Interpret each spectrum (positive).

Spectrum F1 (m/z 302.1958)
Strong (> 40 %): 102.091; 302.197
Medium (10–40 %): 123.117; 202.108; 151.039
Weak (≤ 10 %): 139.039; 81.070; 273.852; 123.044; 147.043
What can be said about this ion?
Ion C15H28NO5+, likely [M+H]+ of C15H27NO5; structure open. tR 34 s.
Chance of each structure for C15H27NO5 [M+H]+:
  CC1(C)CC(OC(=O)CCC(=O)O)CC(C)(C)N1CCO (24%)
  CC1(C)CC(O)CC(C)(C)N1C(CCCC(=O)O)C(=O)O (in silico) (3%)
  other (73%)
Assigned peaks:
  81.070 = C6H9+
  102.091 = C5H12NO+
  123.044 = C7H7O2+
  123.117 = C9H15+
  139.039 = C7H7O3+
  151.039 = C8H7O3+
  202.108 = C9H16NO4+
  302.197 = C15H28NO5+ (precursor)

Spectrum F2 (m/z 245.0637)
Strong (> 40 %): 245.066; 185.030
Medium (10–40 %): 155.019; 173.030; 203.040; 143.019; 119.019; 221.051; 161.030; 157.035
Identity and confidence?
Not annotated. tR 19 s.

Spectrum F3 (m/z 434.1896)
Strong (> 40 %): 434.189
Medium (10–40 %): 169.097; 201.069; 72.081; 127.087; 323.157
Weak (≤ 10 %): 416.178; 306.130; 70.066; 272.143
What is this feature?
Ion C17H32N5O4S2+, likely [M+H]+ of C17H31N5O4S2; structure open. Likely class: Carboxylic acids and derivatives. tR 24 s.
Assigned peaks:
  70.066 = C4H8N+
  72.081 = C4H10N+
  127.087 = C6H11N2O+
  169.097 = C8H13N2O2+
  272.143 = C12H22N3O2S+
  306.130 = C12H24N3O2S2+
  323.157 = C12H27N4O2S2+
  416.178 = C17H30N5O3S2+ (loss of H2O)
  434.189 = C17H32N5O4S2+ (precursor)

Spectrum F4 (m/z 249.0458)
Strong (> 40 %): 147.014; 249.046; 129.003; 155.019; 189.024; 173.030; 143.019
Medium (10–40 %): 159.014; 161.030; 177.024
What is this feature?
Mass differences fit C2H4O2 to 189.024. tR 17 s.

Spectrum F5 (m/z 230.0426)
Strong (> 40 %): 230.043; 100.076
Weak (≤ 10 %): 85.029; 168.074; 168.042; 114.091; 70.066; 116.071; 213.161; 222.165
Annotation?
The ion is C10H9NNaO4+. Another ion of the same compound would help confirm this. tR 36 s.

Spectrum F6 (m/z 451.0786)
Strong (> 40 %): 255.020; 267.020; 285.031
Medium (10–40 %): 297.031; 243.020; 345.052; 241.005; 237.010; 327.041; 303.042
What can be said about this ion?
Formula candidates: C17H20N2NaO9S+, score 0.47. tR 17 s.

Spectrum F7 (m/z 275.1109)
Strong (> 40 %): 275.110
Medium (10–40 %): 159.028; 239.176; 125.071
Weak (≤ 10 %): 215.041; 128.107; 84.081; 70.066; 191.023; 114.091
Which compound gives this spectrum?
Small ions: 128.107 C7H14NO+, 125.071 C6H9N2O+, 114.091 C6H12NO+, 84.081 C5H10N+, 70.066 C4H8N+. tR 26 s.

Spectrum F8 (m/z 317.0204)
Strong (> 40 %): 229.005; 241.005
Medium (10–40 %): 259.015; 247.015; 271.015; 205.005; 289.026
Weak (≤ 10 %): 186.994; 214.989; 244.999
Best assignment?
Reads as metal adduct ion. tR 17 s.

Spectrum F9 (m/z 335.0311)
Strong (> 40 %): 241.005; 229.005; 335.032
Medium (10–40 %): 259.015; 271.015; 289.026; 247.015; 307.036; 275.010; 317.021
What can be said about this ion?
Mass differences fit CO to 307.036, CH2O2 to 289.026, C2H4O2 to 275.010, CH2O2 + H2O to 271.015. Formula candidates: C15H12O7P+, score 0.78; C9H16KN2O7S+, score 0.17. Under C15H12O7P+: fragments: 317.021 C15H10O6P+, 307.036 C14H12O6P+, 289.026 C14H10O5P+, 275.010 C13H8O5P+, 271.015 C14H8O4P+, 259.015 C13H8O4P+, 247.015 C12H8O4P+. tR 16 s.

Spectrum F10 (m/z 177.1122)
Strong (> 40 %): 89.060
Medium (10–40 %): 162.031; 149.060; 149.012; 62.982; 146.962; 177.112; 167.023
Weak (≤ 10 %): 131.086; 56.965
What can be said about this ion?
The ion is C8H17O4+. tR 40 s.

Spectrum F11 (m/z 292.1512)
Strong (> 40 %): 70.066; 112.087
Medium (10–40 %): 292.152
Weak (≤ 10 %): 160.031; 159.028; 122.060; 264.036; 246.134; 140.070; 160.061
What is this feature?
Mass differences fit C6H12O6 to 112.087. Small ions: 112.087 C5H10N3+, 70.066 C4H8N+. tR 25 s.

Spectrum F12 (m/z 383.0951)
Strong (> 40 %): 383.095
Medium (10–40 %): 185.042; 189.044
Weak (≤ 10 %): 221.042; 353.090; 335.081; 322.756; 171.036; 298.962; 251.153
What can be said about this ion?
Ion formula probably C15H20NaO10+. tR 40 s.

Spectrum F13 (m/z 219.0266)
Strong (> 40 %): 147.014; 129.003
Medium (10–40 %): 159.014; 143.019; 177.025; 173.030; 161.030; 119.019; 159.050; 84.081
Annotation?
Unassigned. tR 16 s.

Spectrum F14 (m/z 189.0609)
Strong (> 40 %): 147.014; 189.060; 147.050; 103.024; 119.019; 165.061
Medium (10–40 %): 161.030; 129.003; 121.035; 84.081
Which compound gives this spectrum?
Mass differences fit C2H4 to 161.030, C2H2O to 147.050, C3H6 to 147.014. tR 22 s.

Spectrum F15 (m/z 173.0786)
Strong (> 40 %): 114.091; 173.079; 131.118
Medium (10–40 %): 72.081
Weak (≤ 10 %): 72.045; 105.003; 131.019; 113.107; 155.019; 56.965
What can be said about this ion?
Ion formula probably C6H14NaO4+. This scan alone may not settle the call. Some main peaks are unassigned, so the spectrum may be mixed. tR 24 s.

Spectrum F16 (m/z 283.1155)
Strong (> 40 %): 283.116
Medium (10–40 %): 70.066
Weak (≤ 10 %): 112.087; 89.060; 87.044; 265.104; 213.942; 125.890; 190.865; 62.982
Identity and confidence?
Mass differences fit H2O to 265.104. Formula candidates: C10H15N6O4+, score 0.67. The first would be C10H14N6O4 as [M+H]+. Under C10H15N6O4+: fragment formulas: 265.104 C10H13N6O3+, 112.087 C5H10N3+, 89.060 C4H9O2+, 87.044 C4H7O2+, 70.066 C4H8N+. tR 33 s.

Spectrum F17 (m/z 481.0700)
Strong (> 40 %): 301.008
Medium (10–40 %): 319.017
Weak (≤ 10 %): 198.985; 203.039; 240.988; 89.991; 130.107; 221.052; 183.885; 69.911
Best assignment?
Mass differences fit C6H10O5 to 319.017, C6H12O6 to 301.008. tR 24 s.

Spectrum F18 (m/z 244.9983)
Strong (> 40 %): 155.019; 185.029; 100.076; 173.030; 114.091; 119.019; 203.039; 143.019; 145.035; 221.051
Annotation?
Not annotated. tR 16 s.

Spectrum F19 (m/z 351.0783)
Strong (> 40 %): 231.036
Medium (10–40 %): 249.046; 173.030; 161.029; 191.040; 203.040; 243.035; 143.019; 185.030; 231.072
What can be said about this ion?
Formula candidates: C10H15N4O10+, score 0.50. tR 23 s.

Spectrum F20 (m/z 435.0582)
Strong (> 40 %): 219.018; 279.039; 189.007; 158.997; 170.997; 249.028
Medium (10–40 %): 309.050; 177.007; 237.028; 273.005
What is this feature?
Reads as metal adduct ion. tR 21 s.

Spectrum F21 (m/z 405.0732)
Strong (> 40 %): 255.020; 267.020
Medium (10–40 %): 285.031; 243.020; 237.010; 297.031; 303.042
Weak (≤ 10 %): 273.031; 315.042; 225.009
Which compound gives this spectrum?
Mass differences fit C6H10O5 to 243.020. Formula candidates: C16H18N2NaO7S+, score 0.14. tR 19 s.

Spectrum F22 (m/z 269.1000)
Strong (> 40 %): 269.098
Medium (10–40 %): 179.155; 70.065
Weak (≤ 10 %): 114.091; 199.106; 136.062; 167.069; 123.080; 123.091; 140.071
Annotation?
Small ions: 140.071 C7H10NO2+, 136.062 C5H6N5+, 123.080 C8H11O+, 70.065 C4H8N+. tR 32 s.

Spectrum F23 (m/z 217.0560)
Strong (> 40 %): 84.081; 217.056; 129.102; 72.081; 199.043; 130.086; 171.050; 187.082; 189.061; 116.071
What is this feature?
Mass differences fit CO to 189.061, CH2O2 to 171.050. tR 23 s.

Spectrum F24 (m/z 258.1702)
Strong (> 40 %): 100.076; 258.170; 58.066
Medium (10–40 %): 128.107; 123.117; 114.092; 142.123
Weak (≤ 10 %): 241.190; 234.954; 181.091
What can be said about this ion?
Ion C13H24NO4+, likely [M+H]+ of C13H23NO4; structure open. tR 41 s.
Assigned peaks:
  58.066 = C3H8N+
  100.076 = C5H10NO+
  114.092 = C6H12NO+
  123.117 = C9H15+
  128.107 = C7H14NO+
  142.123 = C8H16NO+
  258.170 = C13H24NO4+ (precursor)

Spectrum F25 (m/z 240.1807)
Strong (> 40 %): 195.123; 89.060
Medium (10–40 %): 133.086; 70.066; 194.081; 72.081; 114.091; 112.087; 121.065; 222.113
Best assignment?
Ion C10H26NO5+, likely [M+NH4]+ of C10H22O5; structure open. Likely class: Organooxygen compounds. This scan alone may not settle the call. tR 29 s.
Chance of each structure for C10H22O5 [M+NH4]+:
  3,6,9,12-Tetraoxatetradecan-1-ol, CCOCCOCCOCCOCCO (39%)
  other (61%)
Assigned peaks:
  89.060 = C4H9O2+
  121.065 = C8H9O+
  195.123 = C8H19O5+ (loss of C2H7N)

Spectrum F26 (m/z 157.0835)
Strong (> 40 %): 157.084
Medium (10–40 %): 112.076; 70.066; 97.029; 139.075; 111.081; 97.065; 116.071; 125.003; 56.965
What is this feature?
Small ions: 116.071 C5H10NO2+, 112.076 C6H10NO+, 97.029 C5H5O2+. tR 31 s.

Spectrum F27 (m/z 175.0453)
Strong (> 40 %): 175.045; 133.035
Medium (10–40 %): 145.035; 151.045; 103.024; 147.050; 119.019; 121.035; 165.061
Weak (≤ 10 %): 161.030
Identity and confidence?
Mass differences fit CO to 147.050, CH2O to 145.035, C2H2O to 133.035. tR 19 s.

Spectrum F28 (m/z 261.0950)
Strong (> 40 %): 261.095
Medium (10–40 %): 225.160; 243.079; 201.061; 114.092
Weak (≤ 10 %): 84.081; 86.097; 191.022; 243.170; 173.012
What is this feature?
Small ions: 114.092 C6H12NO+, 86.097 C5H12N+, 84.081 C5H10N+. tR 25 s.

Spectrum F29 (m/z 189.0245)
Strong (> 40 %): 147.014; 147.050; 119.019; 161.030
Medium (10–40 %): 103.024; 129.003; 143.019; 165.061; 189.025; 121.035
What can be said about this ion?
Mass differences fit CO to 161.030, C2H2O to 147.014, C2H4O2 to 129.003, C3H2O3 to 103.024. tR 20 s.

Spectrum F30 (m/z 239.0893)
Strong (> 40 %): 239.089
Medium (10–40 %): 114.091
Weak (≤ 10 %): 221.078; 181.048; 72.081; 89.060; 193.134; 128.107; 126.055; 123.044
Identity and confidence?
The ion is C10H16NaO5+. This scan alone may not settle the call. tR 36 s.

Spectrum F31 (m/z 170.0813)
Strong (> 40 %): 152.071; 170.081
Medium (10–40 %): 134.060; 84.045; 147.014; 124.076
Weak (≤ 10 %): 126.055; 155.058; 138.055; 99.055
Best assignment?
Ion C8H12NO3+, likely [M+H]+ of C8H11NO3; structure open. This scan alone may not settle the call. tR 23 s.
Chance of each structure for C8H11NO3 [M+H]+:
  pyridoxine, Cc1ncc(CO)c(CO)c1O (25%)
  2,5-bis(hydroxymethyl)-4-methylpyridin-3-ol, Cc1c(CO)cnc(CO)c1O (6%)
  other (69%)
Assigned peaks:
  84.045 = C4H6NO+ (loss of C4H6O2)
  124.076 = C7H10NO+ (loss of CH2O2)
  126.055 = C6H8NO2+ (loss of C2H4O)
  134.060 = C8H8NO+ (loss of 2 H2O)
  138.055 = C7H8NO2+ (loss of CH4O)
  152.071 = C8H10NO2+ (loss of H2O)
  170.081 = C8H12NO3+ (precursor)

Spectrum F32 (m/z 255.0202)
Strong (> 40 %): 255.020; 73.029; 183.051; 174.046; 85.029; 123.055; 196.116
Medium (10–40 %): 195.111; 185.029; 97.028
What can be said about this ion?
Small ions: 123.055 C6H7N2O+. tR 19 s.

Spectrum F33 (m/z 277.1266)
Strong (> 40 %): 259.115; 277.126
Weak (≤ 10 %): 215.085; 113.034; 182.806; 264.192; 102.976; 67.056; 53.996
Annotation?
Ion formula probably C10H22NaO7+. This scan alone may not settle the call. tR 31 s.
Assigned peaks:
  259.115 = C10H20NaO6+ (loss of H2O)
  277.126 = C10H22NaO7+ (precursor)

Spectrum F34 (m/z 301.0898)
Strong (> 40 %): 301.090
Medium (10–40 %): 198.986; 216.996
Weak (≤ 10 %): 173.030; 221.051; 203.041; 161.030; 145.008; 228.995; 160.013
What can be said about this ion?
Ion formula probably C11H18NaO8+. Another ion of the same compound would help confirm this. tR 22 s.

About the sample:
Source: Homo sapiens
Acquired on: Q Exactive
Preparation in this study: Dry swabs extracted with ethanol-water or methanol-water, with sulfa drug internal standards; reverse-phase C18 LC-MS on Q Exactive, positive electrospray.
Treatment: bacteriophage therapy with antibiotics
Time: day 2
Method: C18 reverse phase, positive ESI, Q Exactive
Extract: ethanol-water (9:1)
Clinical group: Staphylococcus aureus device infection
Material: feces swab
Title: Bacteriophage
Keywords: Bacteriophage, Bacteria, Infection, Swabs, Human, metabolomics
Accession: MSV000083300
